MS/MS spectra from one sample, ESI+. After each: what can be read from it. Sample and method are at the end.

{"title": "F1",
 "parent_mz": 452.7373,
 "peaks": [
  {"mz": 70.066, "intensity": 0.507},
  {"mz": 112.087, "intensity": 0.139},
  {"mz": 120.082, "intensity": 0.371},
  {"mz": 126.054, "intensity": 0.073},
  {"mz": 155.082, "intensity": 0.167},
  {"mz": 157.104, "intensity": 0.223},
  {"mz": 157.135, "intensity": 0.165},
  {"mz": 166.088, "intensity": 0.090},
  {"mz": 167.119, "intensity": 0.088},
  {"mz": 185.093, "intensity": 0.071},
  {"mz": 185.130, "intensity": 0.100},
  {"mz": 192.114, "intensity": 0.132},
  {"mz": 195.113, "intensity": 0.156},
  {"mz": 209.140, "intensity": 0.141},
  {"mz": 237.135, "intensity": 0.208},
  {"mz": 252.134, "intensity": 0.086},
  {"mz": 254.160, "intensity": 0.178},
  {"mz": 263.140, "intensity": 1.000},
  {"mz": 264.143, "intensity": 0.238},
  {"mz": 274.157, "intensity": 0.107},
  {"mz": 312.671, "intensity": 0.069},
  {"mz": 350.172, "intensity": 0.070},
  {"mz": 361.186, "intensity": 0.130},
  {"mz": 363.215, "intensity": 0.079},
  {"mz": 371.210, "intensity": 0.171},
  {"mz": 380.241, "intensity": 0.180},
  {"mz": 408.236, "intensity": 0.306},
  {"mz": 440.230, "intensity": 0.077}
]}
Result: Small ions: 167.119 C9H15N2O+, 166.088 C9H12NO2+, 157.135 C8H17N2O+, 155.082 C7H11N2O2+, 120.082 C8H10N+, 112.087 C5H10N3+. No confident formula. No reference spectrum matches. It comes off at 4.0 min.

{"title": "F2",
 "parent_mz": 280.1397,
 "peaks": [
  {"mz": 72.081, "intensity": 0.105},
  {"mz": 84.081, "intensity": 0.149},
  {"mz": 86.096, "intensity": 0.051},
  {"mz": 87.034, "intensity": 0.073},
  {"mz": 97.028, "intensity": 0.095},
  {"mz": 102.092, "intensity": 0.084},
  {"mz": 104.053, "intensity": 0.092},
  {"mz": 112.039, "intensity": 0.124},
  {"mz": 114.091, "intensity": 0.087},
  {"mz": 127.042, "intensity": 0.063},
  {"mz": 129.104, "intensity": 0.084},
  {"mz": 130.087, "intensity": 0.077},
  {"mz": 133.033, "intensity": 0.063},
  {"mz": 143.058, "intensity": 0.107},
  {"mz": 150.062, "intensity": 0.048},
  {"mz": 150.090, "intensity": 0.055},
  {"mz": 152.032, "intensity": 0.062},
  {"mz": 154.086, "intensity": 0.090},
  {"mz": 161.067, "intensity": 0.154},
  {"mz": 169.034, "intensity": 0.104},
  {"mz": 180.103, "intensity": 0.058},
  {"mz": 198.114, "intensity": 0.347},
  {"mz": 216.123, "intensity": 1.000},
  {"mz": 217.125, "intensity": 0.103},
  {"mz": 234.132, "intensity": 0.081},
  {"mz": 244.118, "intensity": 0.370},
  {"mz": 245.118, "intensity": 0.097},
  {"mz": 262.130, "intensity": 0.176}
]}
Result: Ion formula C11H22NO7+; adduct and structure open. A better scan would help confirm this. It comes off at 0.3 min.

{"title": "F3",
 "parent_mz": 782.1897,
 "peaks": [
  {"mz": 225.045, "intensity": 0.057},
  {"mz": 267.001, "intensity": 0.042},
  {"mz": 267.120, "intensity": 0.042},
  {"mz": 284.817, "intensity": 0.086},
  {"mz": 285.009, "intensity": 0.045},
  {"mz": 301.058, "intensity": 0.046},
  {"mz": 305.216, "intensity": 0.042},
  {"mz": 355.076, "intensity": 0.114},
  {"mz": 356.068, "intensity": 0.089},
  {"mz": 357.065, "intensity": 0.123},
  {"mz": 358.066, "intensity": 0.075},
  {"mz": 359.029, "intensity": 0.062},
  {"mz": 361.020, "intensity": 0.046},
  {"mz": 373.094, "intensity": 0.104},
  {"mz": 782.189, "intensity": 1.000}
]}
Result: Reads as siloxane background ion. A better scan would help confirm this. Estimated probability 0.93. It comes off at 10.5 min.

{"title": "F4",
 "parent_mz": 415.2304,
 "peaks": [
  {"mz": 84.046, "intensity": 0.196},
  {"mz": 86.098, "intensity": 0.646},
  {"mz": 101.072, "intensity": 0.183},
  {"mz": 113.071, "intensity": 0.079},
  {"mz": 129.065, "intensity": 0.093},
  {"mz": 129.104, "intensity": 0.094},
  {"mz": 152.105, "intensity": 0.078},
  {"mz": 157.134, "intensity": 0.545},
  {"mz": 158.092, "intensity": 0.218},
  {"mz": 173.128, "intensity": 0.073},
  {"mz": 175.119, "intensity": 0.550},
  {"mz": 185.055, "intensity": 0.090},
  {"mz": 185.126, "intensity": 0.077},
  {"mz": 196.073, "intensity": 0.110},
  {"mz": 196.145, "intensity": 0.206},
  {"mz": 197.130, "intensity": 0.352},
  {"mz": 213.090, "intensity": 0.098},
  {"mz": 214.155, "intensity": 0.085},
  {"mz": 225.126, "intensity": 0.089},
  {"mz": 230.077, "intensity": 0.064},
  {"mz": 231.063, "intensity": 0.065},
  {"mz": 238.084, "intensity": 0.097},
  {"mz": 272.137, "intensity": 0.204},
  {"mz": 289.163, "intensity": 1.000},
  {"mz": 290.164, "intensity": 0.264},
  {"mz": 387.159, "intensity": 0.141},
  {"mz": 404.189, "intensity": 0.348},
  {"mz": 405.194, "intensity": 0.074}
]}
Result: Small ions: 113.071 C5H9N2O+, 101.072 C4H9N2O+. No confident formula. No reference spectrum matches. It comes off at 3.2 min.

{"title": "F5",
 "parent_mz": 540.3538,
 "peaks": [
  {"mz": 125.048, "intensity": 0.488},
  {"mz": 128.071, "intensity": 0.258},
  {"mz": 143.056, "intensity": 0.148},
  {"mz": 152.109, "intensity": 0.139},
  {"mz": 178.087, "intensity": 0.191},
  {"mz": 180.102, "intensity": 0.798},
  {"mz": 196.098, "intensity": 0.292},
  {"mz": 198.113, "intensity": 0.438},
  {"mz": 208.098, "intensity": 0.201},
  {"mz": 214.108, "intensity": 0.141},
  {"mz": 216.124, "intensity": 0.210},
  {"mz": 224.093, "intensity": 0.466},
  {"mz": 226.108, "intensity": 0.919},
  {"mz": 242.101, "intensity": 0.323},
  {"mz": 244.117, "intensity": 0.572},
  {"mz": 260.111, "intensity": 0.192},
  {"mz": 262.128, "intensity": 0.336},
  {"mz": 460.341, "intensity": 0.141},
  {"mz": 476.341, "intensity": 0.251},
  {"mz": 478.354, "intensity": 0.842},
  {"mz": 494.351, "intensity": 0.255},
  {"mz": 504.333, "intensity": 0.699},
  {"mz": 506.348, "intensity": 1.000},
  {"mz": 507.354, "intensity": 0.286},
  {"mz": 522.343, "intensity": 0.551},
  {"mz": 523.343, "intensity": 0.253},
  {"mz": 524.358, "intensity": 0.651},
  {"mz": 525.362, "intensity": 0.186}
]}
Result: Tentative composition C29H50NO8+. Estimated probability 0.86. It comes off at 7.1 min.
Peak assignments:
  125.048 C6H7NO2+•
  128.071 C6H10NO2+
  178.087 C10H12NO2+
  180.102 C10H14NO2+
  196.098 C10H14NO3+
  198.113 C10H16NO3+
  208.098 C11H14NO3+
  214.108 C10H16NO4+
  216.124 C10H18NO4+
  224.093 C11H14NO4+
  226.108 C11H16NO4+
  476.341 C28H46NO5+
  478.354 C28H48NO5+
  494.351 C28H48NO6+
  504.333 C29H46NO6+
  522.343 C29H48NO7+

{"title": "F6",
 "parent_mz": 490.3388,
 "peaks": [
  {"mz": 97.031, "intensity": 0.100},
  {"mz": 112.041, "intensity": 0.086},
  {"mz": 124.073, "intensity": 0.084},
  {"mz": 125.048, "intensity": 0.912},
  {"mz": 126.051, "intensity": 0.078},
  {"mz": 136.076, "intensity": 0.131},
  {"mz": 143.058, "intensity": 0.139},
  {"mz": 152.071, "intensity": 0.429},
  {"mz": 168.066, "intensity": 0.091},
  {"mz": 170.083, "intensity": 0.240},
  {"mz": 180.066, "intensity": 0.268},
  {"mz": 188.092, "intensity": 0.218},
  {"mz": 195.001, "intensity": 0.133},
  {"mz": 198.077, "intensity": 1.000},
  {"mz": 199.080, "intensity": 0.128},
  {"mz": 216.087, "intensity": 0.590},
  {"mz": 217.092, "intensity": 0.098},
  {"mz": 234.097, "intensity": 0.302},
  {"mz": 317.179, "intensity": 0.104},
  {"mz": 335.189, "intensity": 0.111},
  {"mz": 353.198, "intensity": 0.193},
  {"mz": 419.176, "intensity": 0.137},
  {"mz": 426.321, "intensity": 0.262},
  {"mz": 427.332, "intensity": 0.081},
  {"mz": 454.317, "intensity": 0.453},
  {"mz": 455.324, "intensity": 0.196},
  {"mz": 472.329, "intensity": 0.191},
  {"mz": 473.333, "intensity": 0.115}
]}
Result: Tentative composition C25H48NO8+. Estimated probability 0.83. It comes off at 7.1 min.
Peak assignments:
  125.048 C6H7NO2+•
  136.076 C8H10NO+
  152.071 C8H10NO2+
  168.066 C8H10NO3+
  170.083 C8H12NO3+
  180.066 C9H10NO3+
  188.092 C8H14NO4+
  198.077 C9H12NO4+
  426.321 C24H44NO5+
  454.317 C25H44NO6+
  455.324 C25H45NO6+•
  472.329 C25H46NO7+
Structure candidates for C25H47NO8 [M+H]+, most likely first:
  AAL Toxin TC2, CCC(C)C(OC(=O)CC(CC(=O)O)C(=O)O)C(O)CC(C)CCCCCCCCC(O)CN: 0.12
  CCCCCCCCCCCCCCCC(=O)OCC1OC(O)(CNC(C)C(=O)O)C(O)C1O (in silico): 0.05
  AAL Toxin TC1, CCC(C)C(O)C(CC(C)CCCCCCCCC(O)CN)OC(=O)CC(CC(=O)O)C(=O)O: 0.04
  none of these: 0.79

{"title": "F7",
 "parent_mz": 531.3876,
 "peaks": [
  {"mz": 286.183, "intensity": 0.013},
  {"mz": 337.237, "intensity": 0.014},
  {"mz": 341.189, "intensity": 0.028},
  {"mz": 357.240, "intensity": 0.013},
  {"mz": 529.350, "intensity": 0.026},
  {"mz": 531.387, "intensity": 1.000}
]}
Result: Ion formula C27H56NaO8+; adduct and structure open. Another ion of the same compound would help confirm this. It comes off at 8.1 min.

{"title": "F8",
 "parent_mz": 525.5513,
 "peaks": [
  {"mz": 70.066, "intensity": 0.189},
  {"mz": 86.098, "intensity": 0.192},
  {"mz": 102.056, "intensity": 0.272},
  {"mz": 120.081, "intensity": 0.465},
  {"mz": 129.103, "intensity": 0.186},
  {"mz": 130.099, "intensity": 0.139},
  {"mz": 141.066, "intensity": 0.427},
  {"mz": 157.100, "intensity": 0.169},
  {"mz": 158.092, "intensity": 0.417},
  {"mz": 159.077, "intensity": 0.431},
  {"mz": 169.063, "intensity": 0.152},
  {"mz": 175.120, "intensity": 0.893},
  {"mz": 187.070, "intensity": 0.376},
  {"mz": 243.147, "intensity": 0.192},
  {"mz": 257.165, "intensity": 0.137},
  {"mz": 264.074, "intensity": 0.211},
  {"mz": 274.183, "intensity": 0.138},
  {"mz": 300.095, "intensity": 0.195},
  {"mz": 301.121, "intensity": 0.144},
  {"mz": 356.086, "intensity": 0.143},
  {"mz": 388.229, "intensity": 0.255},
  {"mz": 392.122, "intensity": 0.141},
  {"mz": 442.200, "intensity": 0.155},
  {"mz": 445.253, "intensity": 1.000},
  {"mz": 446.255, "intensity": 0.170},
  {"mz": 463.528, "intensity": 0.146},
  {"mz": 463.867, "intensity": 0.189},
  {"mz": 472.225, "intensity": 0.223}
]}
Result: Small ions: 159.077 C6H11N2O3+, 129.103 C6H13N2O+, 120.081 C8H10N+, 102.056 C4H8NO2+. No confident formula. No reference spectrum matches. It comes off at 3.7 min.

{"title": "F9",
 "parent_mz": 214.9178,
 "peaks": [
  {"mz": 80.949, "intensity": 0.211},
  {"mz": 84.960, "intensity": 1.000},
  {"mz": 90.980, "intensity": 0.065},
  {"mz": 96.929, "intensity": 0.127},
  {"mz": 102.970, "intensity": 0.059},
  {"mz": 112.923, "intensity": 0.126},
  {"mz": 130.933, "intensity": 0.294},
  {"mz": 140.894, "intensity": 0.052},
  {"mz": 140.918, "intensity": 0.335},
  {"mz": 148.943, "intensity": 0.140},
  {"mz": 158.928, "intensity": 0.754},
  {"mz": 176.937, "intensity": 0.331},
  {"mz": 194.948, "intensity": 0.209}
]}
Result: Reads as inorganic or metal-containing ion. Estimated probability 0.80. It comes off at 0.2 min.

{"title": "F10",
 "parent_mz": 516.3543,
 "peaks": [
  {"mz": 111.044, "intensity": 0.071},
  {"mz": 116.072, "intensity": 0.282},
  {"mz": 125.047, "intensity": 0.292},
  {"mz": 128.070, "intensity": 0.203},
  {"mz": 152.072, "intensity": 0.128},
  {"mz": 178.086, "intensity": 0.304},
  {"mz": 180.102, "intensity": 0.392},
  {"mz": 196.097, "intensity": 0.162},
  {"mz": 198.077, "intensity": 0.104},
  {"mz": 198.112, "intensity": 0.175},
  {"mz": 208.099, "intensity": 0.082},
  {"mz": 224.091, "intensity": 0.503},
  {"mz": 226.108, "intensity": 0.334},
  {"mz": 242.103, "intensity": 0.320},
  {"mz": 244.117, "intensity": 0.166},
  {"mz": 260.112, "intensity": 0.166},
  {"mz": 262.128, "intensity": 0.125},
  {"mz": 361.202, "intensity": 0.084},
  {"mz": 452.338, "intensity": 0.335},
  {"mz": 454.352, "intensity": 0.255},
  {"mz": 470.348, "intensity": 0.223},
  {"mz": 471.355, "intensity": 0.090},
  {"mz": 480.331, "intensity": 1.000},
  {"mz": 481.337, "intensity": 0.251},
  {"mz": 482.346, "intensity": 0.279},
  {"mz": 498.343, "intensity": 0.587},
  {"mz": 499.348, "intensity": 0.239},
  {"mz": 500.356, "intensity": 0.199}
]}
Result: Losses from the precursor: CH2O2 + H2O to 452.338. Small ions: 152.072 C8H10NO2+, 116.072 C5H10NO2+. No confident formula. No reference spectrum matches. It comes off at 7.3 min.

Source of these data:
Source: Homo sapiens
Mass spectrometer: maXis
Sample: mdd onset: After HIV; material: blood plasma; clinical group: HIV+, Current MDD
Dataset: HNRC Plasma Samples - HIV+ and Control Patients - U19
